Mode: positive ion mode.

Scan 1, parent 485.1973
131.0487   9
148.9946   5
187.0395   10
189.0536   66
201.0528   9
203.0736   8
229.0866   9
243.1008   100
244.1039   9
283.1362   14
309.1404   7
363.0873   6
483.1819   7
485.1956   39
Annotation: Main product ions: 243.1008 C15H15O3+, 189.0536 C11H9O3+, 187.0395 C11H7O3+. Best ion formula, uncertain: C30H29O6+. Likely class: Coumarins and derivatives. Eluted at 8.3 min.

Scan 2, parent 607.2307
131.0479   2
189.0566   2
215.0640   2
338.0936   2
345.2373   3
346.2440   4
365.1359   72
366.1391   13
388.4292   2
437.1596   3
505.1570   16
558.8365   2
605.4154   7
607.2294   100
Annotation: Best ion formula, uncertain: C35H36NaO8+. Eluted at 8.4 min.

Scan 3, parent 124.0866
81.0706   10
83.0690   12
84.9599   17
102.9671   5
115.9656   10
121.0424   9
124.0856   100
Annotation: Best ion formula, uncertain: C6H10N3+. This scan alone may not settle the call. Eluted at 8.5 min.

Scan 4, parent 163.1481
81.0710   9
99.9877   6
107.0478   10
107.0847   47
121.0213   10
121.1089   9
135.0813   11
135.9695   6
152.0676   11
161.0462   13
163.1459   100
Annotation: Losses from the precursor: C4H8 to 107.0847. Fragments with one fitting formula: 81.0710 C6H9+. Ranked ion formulas (unconfirmed): C12H19+ (score 0.36, explains 28%). Eluted at 8.5 min.

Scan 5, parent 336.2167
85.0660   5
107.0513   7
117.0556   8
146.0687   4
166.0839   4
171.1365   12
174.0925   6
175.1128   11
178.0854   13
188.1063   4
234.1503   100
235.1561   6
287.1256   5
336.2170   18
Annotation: Assigned ions: 234.1503 C14H20NO2+, 178.0854 C10H12NO2+, 175.1128 C12H15O+, 171.1365 C10H19O2+. C19H30NO4+; most likely C19H29NO4 as [M+H]+. No structure assigned. Eluted at 8.3 min.

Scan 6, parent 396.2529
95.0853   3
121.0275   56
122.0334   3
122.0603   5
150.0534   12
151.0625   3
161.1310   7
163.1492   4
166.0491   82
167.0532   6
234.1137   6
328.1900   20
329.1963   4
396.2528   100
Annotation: Losses from the precursor: C5H8 to 328.1900. Main product ions: 328.1900 C20H26NO3+, 234.1137 C13H16NO3+, 166.0491 C8H8NO3+, 161.1310 C12H17+, 150.0534 C8H8NO2+, 121.0275 C7H5O2+. Best ion formula, uncertain: C25H34NO3+. Eluted at 8.3 min.

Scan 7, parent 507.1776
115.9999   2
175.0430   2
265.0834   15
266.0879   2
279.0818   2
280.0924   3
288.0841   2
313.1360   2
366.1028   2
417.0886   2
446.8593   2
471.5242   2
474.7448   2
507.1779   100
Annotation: Best ion formula, uncertain: C30H28NaO6+. This scan alone may not settle the call. Eluted at 8.4 min.

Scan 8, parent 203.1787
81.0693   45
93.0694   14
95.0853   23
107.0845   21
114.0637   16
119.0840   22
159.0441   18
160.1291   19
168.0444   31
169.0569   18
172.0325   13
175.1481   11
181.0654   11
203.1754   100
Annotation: Losses from the precursor: C2H4 to 175.1481. Fragments with one fitting formula: 95.0853 C7H11+. Eluted at 8.5 min.

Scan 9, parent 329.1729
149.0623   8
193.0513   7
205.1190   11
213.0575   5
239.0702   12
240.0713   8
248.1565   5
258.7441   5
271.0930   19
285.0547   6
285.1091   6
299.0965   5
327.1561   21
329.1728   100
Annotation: Best ion formula, uncertain: C18H26NaO4+. This scan alone may not settle the call. Eluted at 8.3 min.

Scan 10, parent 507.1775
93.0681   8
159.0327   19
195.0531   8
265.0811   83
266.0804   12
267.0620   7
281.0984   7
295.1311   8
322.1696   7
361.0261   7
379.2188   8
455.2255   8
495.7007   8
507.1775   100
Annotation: Best ion formula, uncertain: C30H28NaO6+. This scan alone may not settle the call. Eluted at 8.3 min.

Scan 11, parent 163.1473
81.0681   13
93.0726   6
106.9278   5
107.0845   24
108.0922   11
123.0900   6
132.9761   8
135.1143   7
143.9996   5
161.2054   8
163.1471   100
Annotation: Losses from the precursor: C4H8 to 107.0845. Best ion formula, uncertain: C12H19+. Eluted at 8.5 min.

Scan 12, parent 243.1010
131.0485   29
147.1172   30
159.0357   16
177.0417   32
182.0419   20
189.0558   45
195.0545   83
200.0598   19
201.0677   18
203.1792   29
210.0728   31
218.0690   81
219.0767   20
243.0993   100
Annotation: Best ion formula, uncertain: C15H15O3+. This scan alone may not settle the call. Some main peaks are unassigned, so the spectrum may be mixed. Eluted at 8.3 min.

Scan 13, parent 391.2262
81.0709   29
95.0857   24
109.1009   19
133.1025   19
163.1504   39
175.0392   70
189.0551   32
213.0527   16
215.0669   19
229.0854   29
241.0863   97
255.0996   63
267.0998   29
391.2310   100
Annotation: Ranked ion formulas (unconfirmed): C26H31O3+ (score 0.62, explains 81%). Under C26H31O3+: fragment formulas: 255.0996 C16H15O3+, 241.0863 C15H13O3+, 175.0392 C10H7O3+. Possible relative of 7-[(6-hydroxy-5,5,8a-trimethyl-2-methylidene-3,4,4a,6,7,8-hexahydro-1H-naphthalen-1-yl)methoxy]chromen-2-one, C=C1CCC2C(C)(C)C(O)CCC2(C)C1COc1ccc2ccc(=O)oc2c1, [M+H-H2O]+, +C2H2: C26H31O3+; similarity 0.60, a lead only. Eluted at 8.4 min.

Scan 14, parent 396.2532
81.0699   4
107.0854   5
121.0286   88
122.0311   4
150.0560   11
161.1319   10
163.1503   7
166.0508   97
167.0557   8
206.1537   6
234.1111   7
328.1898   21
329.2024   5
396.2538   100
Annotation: Losses from the precursor: C5H8 to 328.1898. Fragments: 328.1898 C20H26NO3+, 166.0508 C8H8NO3+, 150.0560 C8H8NO2+, 121.0286 C7H5O2+. Best ion formula, uncertain: C25H34NO3+. Eluted at 8.3 min.

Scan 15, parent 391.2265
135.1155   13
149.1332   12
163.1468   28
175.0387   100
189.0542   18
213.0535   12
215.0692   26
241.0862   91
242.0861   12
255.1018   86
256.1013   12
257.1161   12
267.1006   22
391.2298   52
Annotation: Best ion formula, uncertain: C26H31O3+. This scan alone may not settle the call. Eluted at 8.4 min.

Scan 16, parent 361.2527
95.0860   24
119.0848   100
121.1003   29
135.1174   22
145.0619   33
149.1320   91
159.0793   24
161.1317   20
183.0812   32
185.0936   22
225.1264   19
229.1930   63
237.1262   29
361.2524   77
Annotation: Ranked ion formulas (unconfirmed): C26H33O+ (score 0.80, explains 86%). Under C26H33O+: assigned ions: 229.1930 C17H25+, 149.1320 C11H17+, 119.0848 C9H11+. Eluted at 8.4 min.

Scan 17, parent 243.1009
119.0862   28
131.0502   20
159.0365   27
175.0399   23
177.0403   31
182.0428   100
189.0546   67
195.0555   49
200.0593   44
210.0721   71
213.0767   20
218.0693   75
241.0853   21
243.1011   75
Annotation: Best ion formula, uncertain: C15H15O3+. This scan alone may not settle the call. Some main peaks are unassigned, so the spectrum may be mixed. Eluted at 8.3 min.

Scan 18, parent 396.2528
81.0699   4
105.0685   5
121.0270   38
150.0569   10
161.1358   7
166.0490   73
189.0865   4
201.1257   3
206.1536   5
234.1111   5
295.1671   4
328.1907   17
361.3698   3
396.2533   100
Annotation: Losses from the precursor: C5H8 to 328.1907. Fragment formulas: 328.1907 C20H26NO3+, 234.1111 C13H16NO3+, 206.1536 C13H20NO+, 166.0490 C8H8NO3+, 121.0270 C7H5O2+, 105.0685 C8H9+. Best ion formula, uncertain: C25H34NO3+. Eluted at 8.4 min.

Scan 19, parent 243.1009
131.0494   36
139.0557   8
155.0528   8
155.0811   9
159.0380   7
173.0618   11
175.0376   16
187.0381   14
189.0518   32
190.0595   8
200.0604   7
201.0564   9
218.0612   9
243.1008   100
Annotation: Losses from the precursor: C4H8 to 187.0381, C5H8 to 175.0376. Composition C15H15O3+; not identified further. Eluted at 8.4 min.

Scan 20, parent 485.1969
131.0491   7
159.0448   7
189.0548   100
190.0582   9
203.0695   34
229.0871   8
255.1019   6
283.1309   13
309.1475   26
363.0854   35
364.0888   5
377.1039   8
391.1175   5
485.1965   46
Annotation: Fragments: 363.0854 C21H15O6+, 309.1475 C20H21O3+, 283.1309 C18H19O3+, 229.0871 C14H13O3+, 203.0695 C12H11O3+, 189.0548 C11H9O3+. C30H29O6+; most likely C30H28O6 as [M+H]+. No structure assigned. Likely class: Coumarins and derivatives. Eluted at 8.4 min.

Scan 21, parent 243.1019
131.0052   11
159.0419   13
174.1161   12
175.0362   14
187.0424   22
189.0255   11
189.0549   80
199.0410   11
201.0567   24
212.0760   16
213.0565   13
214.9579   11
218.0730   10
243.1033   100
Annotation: Composition C15H15O3+; not identified further. Eluted at 8.4 min.

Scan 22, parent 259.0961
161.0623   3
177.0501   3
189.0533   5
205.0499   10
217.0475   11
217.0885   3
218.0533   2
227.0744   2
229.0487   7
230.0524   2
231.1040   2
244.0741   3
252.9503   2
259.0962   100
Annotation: Losses from the precursor: C3H6 to 217.0475. Fragment formulas: 229.0487 C13H9O4+, 217.0475 C12H9O4+, 205.0499 C11H9O4+, 189.0533 C11H9O3+. C15H15O4+; most likely C15H14O4 as [M+H]+. No structure assigned. Eluted at 8.6 min.

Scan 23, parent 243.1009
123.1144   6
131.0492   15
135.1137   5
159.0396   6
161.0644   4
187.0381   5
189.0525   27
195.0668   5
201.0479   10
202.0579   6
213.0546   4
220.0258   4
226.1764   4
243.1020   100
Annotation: Losses from the precursor: C4H8 to 187.0381. Fragments: 213.0546 C13H9O3+, 187.0381 C11H7O3+, 131.0492 C9H7O+. Composition C15H15O3+; not identified further. Eluted at 8.5 min.

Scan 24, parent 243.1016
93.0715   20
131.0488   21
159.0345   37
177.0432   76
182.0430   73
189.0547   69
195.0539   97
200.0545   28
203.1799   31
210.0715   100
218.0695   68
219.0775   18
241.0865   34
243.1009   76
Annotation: Best ion formula, uncertain: C15H15O3+. This scan alone may not settle the call. Some main peaks are unassigned, so the spectrum may be mixed. Eluted at 8.3 min.

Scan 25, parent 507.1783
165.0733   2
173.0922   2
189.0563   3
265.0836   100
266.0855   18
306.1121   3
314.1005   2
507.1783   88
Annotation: Best ion formula, uncertain: C30H28NaO6+. This scan alone may not settle the call. Eluted at 8.3 min.

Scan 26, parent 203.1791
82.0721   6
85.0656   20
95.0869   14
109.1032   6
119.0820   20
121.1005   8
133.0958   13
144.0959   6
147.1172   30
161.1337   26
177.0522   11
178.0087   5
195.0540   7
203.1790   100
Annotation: Losses from the precursor: C4H8 to 147.1172. Assigned ions: 161.1337 C12H17+, 147.1172 C11H15+, 121.1005 C9H13+. Composition C15H23+; not identified further. Eluted at 8.3 min.

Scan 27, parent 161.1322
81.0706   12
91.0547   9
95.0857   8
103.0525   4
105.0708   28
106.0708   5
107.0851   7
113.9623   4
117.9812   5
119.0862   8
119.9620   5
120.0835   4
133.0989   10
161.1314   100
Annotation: Losses from the precursor: C3H6 to 119.0862. Composition C12H17+; not identified further. This scan alone may not settle the call. Eluted at 8.6 min.

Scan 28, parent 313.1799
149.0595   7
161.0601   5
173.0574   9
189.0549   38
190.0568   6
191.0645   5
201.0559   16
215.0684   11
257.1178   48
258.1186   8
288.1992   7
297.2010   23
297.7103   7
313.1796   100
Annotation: Losses from the precursor: C4H8 to 257.1178. Composition C20H25O3+; not identified further. This scan alone may not settle the call. Eluted at 8.6 min.

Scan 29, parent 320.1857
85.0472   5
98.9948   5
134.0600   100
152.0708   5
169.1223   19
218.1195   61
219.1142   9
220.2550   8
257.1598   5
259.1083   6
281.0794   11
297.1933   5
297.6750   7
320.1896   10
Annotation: C18H26NO4+; most likely C18H25NO4 as [M+H]+. No structure assigned. This scan alone may not settle the call. Eluted at 8.5 min.

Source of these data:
Organism or sample type: Citrus sinensis
Mass spectrometer: maXis 4G
Preparation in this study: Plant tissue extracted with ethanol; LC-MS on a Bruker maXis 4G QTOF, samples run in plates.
Sample metadata: health: Non-Survivor; material: Roots; hlb disease rating: 1; genotype: rootstock: Sour Orange; strain: Parson Brown
Project: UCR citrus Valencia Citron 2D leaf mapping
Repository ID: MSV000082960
